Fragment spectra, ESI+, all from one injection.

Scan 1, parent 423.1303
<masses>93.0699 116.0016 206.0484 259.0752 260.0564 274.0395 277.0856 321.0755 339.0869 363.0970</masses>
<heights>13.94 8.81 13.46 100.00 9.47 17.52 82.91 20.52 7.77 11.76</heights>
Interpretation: By mass alone: 93.0699 C7H9+. Retention 90 s.

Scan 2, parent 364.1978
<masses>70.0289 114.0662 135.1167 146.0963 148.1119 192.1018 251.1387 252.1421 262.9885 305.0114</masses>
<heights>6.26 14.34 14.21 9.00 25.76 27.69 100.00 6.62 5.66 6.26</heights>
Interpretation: Best ion formula, uncertain: C16H30NO8+. This scan alone may not settle the call. Retention 123 s.

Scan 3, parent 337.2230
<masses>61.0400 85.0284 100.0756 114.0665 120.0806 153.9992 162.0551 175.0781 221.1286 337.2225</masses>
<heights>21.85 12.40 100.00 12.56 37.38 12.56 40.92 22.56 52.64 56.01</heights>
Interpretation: Best ion formula, uncertain: C17H29N4O3+. Estimated probability 0.83. Retention 121 s.
Peak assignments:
  85.0284 = C4H5O2+
  100.0756 = C5H10NO+
  114.0665 = C4H8N3O+
  120.0806 = C8H10N+
  162.0551 = C9H8NO2+
  221.1286 = C12H17N2O2+
  337.2225 = C17H29N4O3+ (precursor)

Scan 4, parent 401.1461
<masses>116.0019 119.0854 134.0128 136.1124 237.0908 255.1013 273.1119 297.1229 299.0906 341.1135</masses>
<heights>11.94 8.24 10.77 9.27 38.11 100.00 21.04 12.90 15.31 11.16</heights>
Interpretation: By mass alone: 136.1124 C9H14N+, 119.0854 C9H11+. Retention 107 s.

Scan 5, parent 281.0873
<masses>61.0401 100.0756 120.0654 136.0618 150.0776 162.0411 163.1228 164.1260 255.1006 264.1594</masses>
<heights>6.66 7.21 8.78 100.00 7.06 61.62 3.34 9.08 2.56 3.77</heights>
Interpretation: By mass alone: 162.0411 C6H4N5O+, 136.0618 C5H6N5+, 120.0654 C4H10NO3+, 100.0756 C5H10NO+. Commonly read as 136.0618 (protonated adenine), though other structures fit. Retention 105 s.

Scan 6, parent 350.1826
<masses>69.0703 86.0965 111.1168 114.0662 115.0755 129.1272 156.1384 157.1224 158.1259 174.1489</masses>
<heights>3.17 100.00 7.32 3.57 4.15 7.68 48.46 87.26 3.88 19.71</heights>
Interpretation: By mass alone: 174.1489 C9H20NO2+, 157.1224 C9H17O2+, 156.1384 C9H18NO+, 129.1272 C8H17O+, 111.1168 C8H15+, 86.0965 C5H12N+. Commonly read as 86.0965 (leucine or isoleucine immonium), though other structures fit. Retention 103 s.

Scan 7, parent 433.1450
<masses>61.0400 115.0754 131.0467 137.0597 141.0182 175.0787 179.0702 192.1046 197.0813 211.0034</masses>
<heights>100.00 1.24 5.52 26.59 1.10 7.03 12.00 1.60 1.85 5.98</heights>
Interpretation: Candidate ion formulas, none certain: C18H29N2O6S2+, score 0.17. Retention 114 s.

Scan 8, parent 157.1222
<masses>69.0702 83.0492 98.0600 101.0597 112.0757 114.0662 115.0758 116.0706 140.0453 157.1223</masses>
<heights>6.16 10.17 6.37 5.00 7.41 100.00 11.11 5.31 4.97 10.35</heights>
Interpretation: Likely formula C9H16O2 ([M+H]+, ion C9H17O2+). Retention 107 s.

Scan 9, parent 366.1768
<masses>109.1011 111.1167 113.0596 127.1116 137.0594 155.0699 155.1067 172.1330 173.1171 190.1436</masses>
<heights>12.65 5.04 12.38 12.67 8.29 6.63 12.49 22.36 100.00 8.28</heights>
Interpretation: By mass alone: 173.1171 C9H17O3+, 172.1330 C9H18NO2+, 155.1067 C9H15O2+, 127.1116 C8H15O+, 113.0596 C6H9O2+, 111.1167 C8H15+, 109.1011 C8H13+. Candidate ion formulas, none certain: C15H28NO9+, score 0.18. Retention 108 s.

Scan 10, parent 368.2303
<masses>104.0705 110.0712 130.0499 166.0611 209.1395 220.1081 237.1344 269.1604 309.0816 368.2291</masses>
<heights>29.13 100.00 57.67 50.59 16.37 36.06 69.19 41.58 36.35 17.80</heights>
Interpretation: [M+H]+ of C17H29N5O4; a weak lead is CC(C)CC(NC(=O)C(Cc1cnc[nH]1)NC(=O)C(N)C(C)C)C(=O)O or something close to it. Class: Polypeptides. Estimated probability 0.52. Retention 100 s.
Peak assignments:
  104.0705 = C4H10NO2+
  110.0712 = C5H8N3+
  130.0499 = C5H8NO3+
  166.0611 = C7H8N3O2+
  209.1395 = C10H17N4O+
  220.1081 = C11H14N3O2+
  237.1344 = C11H17N4O2+
  269.1604 = C12H21N4O3+ loss of C5H9NO
  368.2291 = C17H30N5O4+ (precursor)

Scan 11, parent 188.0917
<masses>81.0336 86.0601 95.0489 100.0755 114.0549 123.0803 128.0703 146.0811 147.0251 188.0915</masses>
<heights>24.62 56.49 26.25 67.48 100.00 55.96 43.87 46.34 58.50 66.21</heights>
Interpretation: Likely formula C8H13NO4 ([M+H]+, ion C8H14NO4+). Estimated probability 0.78. Retention 118 s.
Peak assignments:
  81.0336 = C5H5O+
  86.0601 = C4H8NO+
  95.0489 = C6H7O+ loss of C2H7NO3
  100.0755 = C5H10NO+ loss of C3H4O3
  114.0549 = C5H8NO2+ loss of C3H6O2
  128.0703 = C6H10NO2+ loss of C2H4O2
  146.0811 = C6H12NO3+ loss of C2H2O
  188.0915 = C8H14NO4+ (precursor)

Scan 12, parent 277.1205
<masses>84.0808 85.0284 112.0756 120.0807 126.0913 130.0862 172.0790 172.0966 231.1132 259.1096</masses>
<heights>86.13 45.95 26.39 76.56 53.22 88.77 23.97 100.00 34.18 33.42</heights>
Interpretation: Neutral losses: H2O to 259.1096. By mass alone: 172.0966 C8H14NO3+, 130.0862 C6H12NO2+, 126.0913 C7H12NO+, 120.0807 C8H10N+, 112.0756 C6H10NO+, 85.0284 C4H5O2+, 84.0808 C5H10N+. Commonly read as 120.0807 (phenylalanine immonium), 84.0808 (lysine or pipecolate immonium), though other structures fit. Candidate ion formulas, none certain: C11H21N2O4S+, score 0.14. Retention 120 s.

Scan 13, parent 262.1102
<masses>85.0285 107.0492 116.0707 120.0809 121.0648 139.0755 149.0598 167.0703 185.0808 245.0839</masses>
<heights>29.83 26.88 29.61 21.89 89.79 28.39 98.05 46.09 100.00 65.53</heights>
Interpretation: Best ion formula, uncertain: C11H20NO4S+. Estimated probability 0.81. Retention 102 s.
Peak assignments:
  85.0285 = C4H5O2+
  107.0492 = C7H7O+
  116.0707 = C5H10NO2+
  120.0809 = C8H10N+
  121.0648 = C8H9O+
  139.0755 = C8H11O2+
  149.0598 = C9H9O2+
  167.0703 = C9H11O3+ loss of C2H9NOS
  185.0808 = C9H13O4+ loss of C2H7NS
  245.0839 = C11H17O4S+ loss of NH3

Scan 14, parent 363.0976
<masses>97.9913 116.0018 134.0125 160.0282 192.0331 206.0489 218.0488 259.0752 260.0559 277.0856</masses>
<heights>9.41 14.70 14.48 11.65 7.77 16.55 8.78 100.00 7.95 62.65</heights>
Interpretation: Reads as calcium adduct ion (CaC14H19N4O5+). Estimated probability 0.53. Retention 90 s.

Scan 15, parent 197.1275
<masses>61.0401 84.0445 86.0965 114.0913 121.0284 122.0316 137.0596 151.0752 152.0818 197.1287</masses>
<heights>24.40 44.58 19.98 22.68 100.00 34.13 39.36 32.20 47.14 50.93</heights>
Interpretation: Best ion formula, uncertain: C10H17N2O2+. Estimated probability 0.77. Retention 113 s.
Peak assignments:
  84.0445 = C4H6NO+
  86.0965 = C5H12N+
  114.0913 = C6H12NO+ loss of C4H5NO
  137.0596 = C8H9O2+ loss of C2H8N2
  151.0752 = C9H11O2+ loss of CH6N2
  197.1287 = C10H17N2O2+ (precursor)

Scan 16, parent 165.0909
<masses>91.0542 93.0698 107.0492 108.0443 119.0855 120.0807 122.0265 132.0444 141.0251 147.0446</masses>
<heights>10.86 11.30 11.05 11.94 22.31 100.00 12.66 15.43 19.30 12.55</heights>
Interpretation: Neutral losses: CH2O2 to 119.0855. By mass alone: 120.0807 C8H10N+, 119.0855 C9H11+, 108.0443 C6H6NO+, 107.0492 C7H7O+, 93.0698 C7H9+, 91.0542 C7H7+. Commonly read as 120.0807 (phenylalanine immonium), though other structures fit. Retention 112 s.

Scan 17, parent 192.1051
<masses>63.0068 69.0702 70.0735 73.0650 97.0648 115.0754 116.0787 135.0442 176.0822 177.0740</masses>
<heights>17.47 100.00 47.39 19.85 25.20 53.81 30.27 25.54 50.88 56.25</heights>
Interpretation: Composition C8H18NO2S+; not identified further. This scan alone may not settle the call. Some main peaks are unassigned, so the spectrum may be mixed. Retention 100 s.

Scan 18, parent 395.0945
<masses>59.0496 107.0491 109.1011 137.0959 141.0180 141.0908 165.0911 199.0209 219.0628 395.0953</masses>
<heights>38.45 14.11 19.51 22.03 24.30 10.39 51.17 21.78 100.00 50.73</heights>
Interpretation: Likely formula C16H20O10 ([M+Na]+, ion C16H20NaO10+). Estimated probability 0.87. Retention 118 s.
Peak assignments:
  59.0496 = C3H7O+
  107.0491 = C7H7O+
  109.1011 = C8H13+
  137.0959 = C9H13O+
  141.0180 = C6H5O4+
  141.0908 = C8H13O2+
  165.0911 = C10H13O2+
  199.0209 = C6H8NaO6+
  219.0628 = C10H12NaO4+
  395.0953 = C16H20NaO10+ (precursor)

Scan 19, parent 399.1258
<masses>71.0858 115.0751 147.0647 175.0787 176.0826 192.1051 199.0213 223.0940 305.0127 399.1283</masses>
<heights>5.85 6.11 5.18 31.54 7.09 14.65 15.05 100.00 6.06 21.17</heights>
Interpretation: Best ion formula, uncertain: C16H24NaO10+. Estimated probability 0.81. Retention 110 s.
Peak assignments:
  71.0858 = C5H11+
  115.0751 = C6H11O2+
  147.0647 = C6H11O4+
  199.0213 = C6H8NaO6+
  223.0940 = C10H16NaO4+
  399.1283 = C16H24NaO10+ (precursor)

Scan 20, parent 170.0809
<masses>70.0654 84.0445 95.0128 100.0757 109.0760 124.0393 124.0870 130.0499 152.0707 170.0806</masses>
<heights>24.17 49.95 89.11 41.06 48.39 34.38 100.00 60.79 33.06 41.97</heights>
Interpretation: Composition C8H12NO3+; not identified further. Estimated probability 1.00. Retention 96 s.
Peak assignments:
  70.0654 = C4H8N+
  84.0445 = C4H6NO+ loss of C4H6O2
  95.0128 = C5H3O2+ loss of C3H9NO
  100.0757 = C5H10NO+ loss of C3H2O2
  124.0393 = C6H6NO2+ loss of C2H6O
  130.0499 = C5H8NO3+ loss of C3H4
  152.0707 = C8H10NO2+ loss of H2O
  170.0806 = C8H12NO3+ (precursor)

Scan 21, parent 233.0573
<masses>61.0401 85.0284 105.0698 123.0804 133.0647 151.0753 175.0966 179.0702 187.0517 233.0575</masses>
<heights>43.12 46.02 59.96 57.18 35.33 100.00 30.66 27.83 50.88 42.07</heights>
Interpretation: Best ion formula, uncertain: C10H14ClO4+. Estimated probability 0.63. Retention 116 s.
Peak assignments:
  85.0284 = C4H5O2+
  105.0698 = C8H9+
  123.0804 = C8H11O+
  133.0647 = C9H9O+ loss of CH5ClO3
  151.0753 = C9H11O2+ loss of CH3ClO2
  179.0702 = C10H11O3+ loss of H3ClO
  187.0517 = C9H12ClO2+ loss of CH2O2
  233.0575 = C10H14ClO4+ (precursor)

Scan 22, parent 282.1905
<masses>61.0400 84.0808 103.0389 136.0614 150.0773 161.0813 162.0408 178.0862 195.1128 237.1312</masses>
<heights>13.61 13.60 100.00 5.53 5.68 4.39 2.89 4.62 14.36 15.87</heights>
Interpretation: Likely formula C12H24O6 ([M+NH4]+, ion C12H28NO6+). Estimated probability 0.89. Retention 121 s.
Peak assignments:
  103.0389 = C4H7O3+

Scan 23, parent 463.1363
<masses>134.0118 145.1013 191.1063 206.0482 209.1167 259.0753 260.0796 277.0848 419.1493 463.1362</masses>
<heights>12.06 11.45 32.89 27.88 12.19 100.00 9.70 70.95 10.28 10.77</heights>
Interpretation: By mass alone: 145.1013 C11H13+. Retention 102 s.

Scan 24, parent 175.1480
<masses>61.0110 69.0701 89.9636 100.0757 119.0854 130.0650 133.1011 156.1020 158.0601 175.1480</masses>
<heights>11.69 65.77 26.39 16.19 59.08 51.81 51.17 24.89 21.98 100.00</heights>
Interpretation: Neutral losses: C3H6 to 133.1011, C4H8 to 119.0854. By mass alone: 133.1011 C10H13+, 119.0854 C9H11+, 69.0701 C5H9+. Retention 119 s.

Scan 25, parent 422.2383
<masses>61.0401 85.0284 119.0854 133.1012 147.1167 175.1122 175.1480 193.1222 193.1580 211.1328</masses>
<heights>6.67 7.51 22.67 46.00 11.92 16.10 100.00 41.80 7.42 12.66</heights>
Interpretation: Likely formula C19H32O9 ([M+NH4]+, ion C19H36NO9+). Estimated probability 0.80. Retention 121 s.
Peak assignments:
  85.0284 = C4H5O2+
  119.0854 = C9H11+
  133.1012 = C10H13+
  147.1167 = C11H15+
  175.1122 = C12H15O+
  175.1480 = C13H19+
  193.1222 = C12H17O2+
  193.1580 = C13H21O+
  211.1328 = C12H19O3+

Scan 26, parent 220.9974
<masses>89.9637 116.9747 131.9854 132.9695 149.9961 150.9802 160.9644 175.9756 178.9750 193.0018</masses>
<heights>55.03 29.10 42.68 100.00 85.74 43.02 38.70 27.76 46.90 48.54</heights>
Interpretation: Likely inorganic or metal-containing ion. Estimated probability 0.80. Retention 101 s.

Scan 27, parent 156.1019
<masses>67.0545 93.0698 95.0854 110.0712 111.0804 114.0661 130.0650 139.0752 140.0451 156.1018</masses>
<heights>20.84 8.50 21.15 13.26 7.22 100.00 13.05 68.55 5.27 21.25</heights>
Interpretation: Composition C8H14NO2+; not identified further. Retention 117 s.

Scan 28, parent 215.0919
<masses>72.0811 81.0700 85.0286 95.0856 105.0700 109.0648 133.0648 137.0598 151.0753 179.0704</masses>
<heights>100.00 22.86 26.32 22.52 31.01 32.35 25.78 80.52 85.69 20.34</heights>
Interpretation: Likely formula C10H14O5 ([M+H]+, ion C10H15O5+). Estimated probability 0.78. Retention 104 s.
Peak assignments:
  81.0700 = C6H9+
  85.0286 = C4H5O2+
  95.0856 = C7H11+
  105.0700 = C8H9+
  109.0648 = C7H9O+
  133.0648 = C9H9O+ loss of CH6O4
  137.0598 = C8H9O2+ loss of C2H6O3
  151.0753 = C9H11O2+ loss of CH2O2 + H2O
  179.0704 = C10H11O3+ loss of 2 H2O

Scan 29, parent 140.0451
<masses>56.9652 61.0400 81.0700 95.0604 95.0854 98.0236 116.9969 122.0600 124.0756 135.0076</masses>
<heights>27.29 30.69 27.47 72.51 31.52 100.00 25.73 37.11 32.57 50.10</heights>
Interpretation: Best ion formula, uncertain: C5H6N3O2+. Another ion of the same compound would help confirm this. Some main peaks are unassigned, so the spectrum may be mixed. Retention 112 s.

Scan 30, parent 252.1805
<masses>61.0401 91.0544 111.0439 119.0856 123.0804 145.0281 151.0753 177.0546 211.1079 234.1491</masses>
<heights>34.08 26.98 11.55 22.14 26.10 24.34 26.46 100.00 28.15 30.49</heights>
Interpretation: No confident match or formula. Retention 108 s.

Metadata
Organism: Homo sapiens
Instrument: Q Exactive
Study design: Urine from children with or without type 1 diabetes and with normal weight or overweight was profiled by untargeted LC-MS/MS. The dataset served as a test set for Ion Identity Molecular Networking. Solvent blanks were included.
Method: C18 RP-UHPLC, positive mode, Q Exactive
Material: urine
Clinical group: no diabetes, overweight
Data set: IIN - Seed Urine Data
